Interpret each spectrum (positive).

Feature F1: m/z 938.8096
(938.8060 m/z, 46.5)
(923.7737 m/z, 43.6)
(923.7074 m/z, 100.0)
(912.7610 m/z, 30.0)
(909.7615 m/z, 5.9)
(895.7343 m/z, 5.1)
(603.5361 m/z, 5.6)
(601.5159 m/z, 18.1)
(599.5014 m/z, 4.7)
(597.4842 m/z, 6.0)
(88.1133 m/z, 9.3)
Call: Ion formula probably C60H108NO6+. Some main peaks are unassigned, so the spectrum may be mixed. Observed at 9.9 min.

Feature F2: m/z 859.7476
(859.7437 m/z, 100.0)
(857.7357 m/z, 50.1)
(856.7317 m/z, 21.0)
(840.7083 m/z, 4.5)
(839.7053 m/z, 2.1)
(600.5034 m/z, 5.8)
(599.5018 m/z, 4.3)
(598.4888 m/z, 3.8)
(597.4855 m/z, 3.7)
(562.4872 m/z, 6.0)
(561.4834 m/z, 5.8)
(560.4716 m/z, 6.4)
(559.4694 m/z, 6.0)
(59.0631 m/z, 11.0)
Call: Ion formula probably C53H99N2O6+. Another ion of the same compound would help confirm this. Observed at 10.0 min.

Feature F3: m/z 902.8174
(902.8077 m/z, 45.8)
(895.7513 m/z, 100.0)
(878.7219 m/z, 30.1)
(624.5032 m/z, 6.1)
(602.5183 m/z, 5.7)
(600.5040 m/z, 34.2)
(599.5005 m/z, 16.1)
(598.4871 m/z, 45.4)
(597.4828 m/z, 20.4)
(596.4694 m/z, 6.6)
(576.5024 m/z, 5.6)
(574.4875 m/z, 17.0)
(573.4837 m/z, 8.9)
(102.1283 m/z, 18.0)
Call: Ion formula probably C57H108NO6+. Some main peaks are unassigned, so the spectrum may be mixed. Observed at 10.0 min.

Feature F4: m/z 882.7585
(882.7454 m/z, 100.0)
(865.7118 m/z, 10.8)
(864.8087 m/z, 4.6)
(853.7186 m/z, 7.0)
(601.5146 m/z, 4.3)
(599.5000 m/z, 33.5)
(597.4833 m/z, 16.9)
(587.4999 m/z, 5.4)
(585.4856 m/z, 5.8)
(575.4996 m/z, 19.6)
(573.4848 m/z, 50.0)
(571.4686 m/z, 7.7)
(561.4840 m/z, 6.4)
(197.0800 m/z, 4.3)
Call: Ion formula probably C56H100NO6+. Observed at 10.0 min.
Annotated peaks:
  197.0800 C10H13O4+
  561.4840 C36H65O4+
  571.4686 C37H63O4+
  573.4848 C37H65O4+
  575.4996 C37H67O4+
  585.4856 C38H65O4+
  587.4999 C38H67O4+
  597.4833 C39H65O4+
  599.5000 C39H67O4+
  601.5146 C39H69O4+
  882.7454 C56H100NO6+ precursor

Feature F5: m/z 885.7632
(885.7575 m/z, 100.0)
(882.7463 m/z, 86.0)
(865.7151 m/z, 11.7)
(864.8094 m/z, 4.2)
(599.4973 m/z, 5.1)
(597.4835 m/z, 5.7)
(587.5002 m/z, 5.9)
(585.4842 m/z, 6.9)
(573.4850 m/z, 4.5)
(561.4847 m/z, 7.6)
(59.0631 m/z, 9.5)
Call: Ion formula probably C55H101N2O6+. Another ion of the same compound would help confirm this. Observed at 10.0 min.

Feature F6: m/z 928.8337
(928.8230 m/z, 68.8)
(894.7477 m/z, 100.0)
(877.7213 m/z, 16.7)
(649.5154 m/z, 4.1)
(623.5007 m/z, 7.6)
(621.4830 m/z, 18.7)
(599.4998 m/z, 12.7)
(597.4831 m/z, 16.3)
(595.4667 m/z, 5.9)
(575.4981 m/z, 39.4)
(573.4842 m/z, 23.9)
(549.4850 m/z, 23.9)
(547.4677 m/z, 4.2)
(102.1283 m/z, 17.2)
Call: Ion formula probably C59H110NO6+. This scan alone may not settle the call. Observed at 10.1 min.

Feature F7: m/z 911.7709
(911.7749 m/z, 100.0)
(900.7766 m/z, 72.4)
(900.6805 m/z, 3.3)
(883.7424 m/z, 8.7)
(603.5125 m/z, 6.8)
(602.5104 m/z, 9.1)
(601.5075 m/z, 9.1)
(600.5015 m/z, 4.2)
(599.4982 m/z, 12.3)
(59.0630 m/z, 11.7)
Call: Ion formula probably C57H103N2O6+. Another ion of the same compound would help confirm this. Observed at 10.1 min.

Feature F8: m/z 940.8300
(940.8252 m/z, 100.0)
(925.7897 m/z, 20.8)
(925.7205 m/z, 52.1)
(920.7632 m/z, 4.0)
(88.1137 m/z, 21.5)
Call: Ion formula probably C60H110NO6+. This scan alone may not settle the call. Observed at 10.1 min.

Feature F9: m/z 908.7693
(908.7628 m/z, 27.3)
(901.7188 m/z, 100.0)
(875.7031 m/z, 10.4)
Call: Ion formula probably C58H102NO6+. This scan alone may not settle the call. Some main peaks are unassigned, so the spectrum may be mixed. Observed at 10.1 min.

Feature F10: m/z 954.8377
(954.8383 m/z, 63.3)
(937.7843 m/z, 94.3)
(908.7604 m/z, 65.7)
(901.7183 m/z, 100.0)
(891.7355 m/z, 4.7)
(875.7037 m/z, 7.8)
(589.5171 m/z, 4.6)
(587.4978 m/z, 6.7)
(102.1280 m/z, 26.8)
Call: The ion is C61H112NO6+. This scan alone may not settle the call. Some main peaks are unassigned, so the spectrum may be mixed. Observed at 10.1 min.

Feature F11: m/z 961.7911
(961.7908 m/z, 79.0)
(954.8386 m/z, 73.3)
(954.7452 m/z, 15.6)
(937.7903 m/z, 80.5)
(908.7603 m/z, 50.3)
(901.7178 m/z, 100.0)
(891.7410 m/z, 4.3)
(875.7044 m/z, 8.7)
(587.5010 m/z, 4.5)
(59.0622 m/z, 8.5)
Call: Ion formula probably C61H105N2O6+. Another ion of the same compound would help confirm this. Observed at 10.1 min.

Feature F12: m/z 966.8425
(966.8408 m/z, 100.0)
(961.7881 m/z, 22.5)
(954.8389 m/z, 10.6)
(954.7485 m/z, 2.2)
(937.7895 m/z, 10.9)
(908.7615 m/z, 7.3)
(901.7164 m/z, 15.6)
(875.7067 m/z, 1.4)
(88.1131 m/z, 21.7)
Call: Ion formula probably C62H112NO6+. This scan alone may not settle the call. Observed at 10.1 min.

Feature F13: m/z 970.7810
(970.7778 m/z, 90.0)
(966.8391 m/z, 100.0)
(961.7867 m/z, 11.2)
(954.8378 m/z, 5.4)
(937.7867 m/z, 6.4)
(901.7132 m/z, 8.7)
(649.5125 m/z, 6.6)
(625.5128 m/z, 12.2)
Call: Ion formula probably C61H105NNaO6+. Another ion of the same compound would help confirm this. Some main peaks are unassigned, so the spectrum may be mixed. Observed at 10.1 min.

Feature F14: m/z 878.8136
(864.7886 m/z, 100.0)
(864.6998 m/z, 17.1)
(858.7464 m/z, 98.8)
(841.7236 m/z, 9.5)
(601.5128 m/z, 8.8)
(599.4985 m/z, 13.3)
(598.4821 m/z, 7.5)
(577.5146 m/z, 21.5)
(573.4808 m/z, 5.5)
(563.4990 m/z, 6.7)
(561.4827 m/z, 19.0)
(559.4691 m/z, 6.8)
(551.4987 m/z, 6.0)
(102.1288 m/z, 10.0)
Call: Ion formula probably C55H108NO6+. Observed at 10.2 min.

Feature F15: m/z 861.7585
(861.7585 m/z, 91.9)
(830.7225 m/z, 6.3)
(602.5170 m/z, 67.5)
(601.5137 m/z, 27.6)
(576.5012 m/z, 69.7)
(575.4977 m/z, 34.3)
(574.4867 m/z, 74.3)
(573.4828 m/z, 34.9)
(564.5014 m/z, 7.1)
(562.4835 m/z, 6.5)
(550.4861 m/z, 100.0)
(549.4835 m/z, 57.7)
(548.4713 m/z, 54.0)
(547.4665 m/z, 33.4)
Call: Ion formula probably C53H101N2O6+. Another ion of the same compound would help confirm this. Estimated probability 0.80. Observed at 10.2 min.
Annotated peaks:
  547.4665 C30H63N2O6+
  550.4861 C34H64NO4+
  562.4835 C35H64NO4+
  564.5014 C35H66NO4+
  574.4867 C36H64NO4+
  575.4977 C32H67N2O6+
  576.5012 C36H66NO4+
  602.5170 C38H68NO4+
  830.7225 C52H96NO6+ (loss of CH5N)
  861.7585 C53H101N2O6+ precursor

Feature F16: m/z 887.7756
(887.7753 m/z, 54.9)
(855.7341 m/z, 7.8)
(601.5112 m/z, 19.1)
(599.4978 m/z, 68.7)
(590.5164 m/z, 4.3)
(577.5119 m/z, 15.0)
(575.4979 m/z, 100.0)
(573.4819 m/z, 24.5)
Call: Ion formula probably C55H103N2O6+. Another ion of the same compound would help confirm this. Estimated probability 0.69. Observed at 10.3 min.
Annotated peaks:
  573.4819 C32H65N2O6+
  577.5119 C32H69N2O6+
  590.5164 C37H68NO4+
  601.5112 C34H69N2O6+
  887.7753 C55H103N2O6+ precursor

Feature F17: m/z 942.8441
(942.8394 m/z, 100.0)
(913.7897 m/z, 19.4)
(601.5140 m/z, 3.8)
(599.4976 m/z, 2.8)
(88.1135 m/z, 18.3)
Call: Ion formula probably C60H112NO6+. This scan alone may not settle the call. Observed at 10.3 min.

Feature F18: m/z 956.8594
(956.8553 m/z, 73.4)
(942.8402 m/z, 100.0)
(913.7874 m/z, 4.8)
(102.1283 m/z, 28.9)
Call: Ion formula probably C61H114NO6+. This scan alone may not settle the call. Estimated probability 0.70. Observed at 10.3 min.
Annotated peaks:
  942.8402 C60H112NO6+ (loss of CH2)
  956.8553 C61H114NO6+ precursor

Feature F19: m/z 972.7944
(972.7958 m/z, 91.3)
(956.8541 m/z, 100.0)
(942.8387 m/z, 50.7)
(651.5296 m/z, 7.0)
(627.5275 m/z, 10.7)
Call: Ion formula probably C61H107NNaO6+. Another ion of the same compound would help confirm this. Some main peaks are unassigned, so the spectrum may be mixed. Observed at 10.3 min.

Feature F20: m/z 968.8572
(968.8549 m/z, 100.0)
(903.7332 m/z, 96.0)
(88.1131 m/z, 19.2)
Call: Ion formula probably C62H114NO6+. Observed at 10.4 min.

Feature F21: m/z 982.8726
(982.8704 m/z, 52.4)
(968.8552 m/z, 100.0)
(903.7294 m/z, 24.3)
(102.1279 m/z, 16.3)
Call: Ion formula probably C63H116NO6+. This scan alone may not settle the call. Estimated probability 0.86. Observed at 10.4 min.
Annotated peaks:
  968.8552 C62H114NO6+ (loss of CH2)
  982.8704 C63H116NO6+ precursor

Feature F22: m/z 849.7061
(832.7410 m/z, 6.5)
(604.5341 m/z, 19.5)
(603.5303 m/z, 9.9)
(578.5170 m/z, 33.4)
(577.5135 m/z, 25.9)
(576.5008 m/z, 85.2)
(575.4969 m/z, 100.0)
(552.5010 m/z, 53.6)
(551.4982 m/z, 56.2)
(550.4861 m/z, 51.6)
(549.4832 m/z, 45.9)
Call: Ion formula probably C52H97O8+. Observed at 10.4 min.

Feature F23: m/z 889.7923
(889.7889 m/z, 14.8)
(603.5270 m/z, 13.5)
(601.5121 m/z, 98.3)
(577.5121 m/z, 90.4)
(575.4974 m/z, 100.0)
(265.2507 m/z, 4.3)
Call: Ion formula probably C55H105N2O6+. Another ion of the same compound would help confirm this. Estimated probability 0.73. Observed at 10.4 min.
Annotated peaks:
  265.2507 C18H33O+
  575.4974 C32H67N2O6+
  577.5121 C32H69N2O6+
  601.5121 C34H69N2O6+
  603.5270 C34H71N2O6+
  889.7889 C55H105N2O6+ precursor

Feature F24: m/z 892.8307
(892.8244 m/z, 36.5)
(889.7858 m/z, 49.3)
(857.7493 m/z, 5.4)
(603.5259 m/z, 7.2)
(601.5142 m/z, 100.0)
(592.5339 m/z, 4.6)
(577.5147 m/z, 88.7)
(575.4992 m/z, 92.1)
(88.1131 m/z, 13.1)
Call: The ion is C56H110NO6+. Some main peaks are unassigned, so the spectrum may be mixed. Observed at 10.4 min.

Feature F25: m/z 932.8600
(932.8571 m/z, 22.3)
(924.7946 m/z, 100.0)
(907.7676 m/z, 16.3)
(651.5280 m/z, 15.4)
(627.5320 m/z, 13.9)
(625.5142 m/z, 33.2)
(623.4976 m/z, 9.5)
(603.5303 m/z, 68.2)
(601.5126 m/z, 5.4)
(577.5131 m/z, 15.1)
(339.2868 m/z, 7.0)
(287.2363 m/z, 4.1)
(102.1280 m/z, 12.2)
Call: The ion is C59H114NO6+. Some main peaks are unassigned, so the spectrum may be mixed. Observed at 10.4 min.

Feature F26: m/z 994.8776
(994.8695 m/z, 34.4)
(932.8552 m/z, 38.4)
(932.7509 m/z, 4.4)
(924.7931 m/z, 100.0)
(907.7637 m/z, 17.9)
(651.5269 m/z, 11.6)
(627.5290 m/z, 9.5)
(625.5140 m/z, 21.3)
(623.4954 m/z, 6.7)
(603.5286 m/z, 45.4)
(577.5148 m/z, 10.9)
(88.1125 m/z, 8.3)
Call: Ion formula probably C64H116NO6+. Estimated probability 0.77. Observed at 10.4 min.
Annotated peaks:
  577.5148 C37H69O4+
  625.5140 C41H69O4+
  627.5290 C41H71O4+
  924.7931 C59H106NO6+ (loss of C5H10)
  994.8695 C64H116NO6+ precursor

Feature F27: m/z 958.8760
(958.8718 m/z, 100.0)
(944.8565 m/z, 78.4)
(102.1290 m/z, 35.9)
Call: Ion formula probably C61H116NO6+. Estimated probability 0.62. Observed at 10.5 min.
Annotated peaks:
  944.8565 C60H114NO6+ (loss of CH2)
  958.8718 C61H116NO6+ precursor

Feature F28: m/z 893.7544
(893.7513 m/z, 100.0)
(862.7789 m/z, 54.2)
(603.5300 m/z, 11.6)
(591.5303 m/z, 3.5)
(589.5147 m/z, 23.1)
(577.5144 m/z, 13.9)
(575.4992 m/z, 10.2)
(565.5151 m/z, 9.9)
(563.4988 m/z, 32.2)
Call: The ion is C56H102NaO6+. Another ion of the same compound would help confirm this. Estimated probability 0.97. Observed at 10.6 min.

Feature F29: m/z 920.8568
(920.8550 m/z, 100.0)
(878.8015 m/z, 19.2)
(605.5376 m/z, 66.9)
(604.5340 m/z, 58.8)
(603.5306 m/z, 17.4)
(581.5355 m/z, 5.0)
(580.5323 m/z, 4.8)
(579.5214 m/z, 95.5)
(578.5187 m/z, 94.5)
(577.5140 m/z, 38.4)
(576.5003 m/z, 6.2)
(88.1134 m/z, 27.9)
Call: The ion is C58H114NO6+. Observed at 10.6 min.

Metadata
Run type: pooled QC
Dataset: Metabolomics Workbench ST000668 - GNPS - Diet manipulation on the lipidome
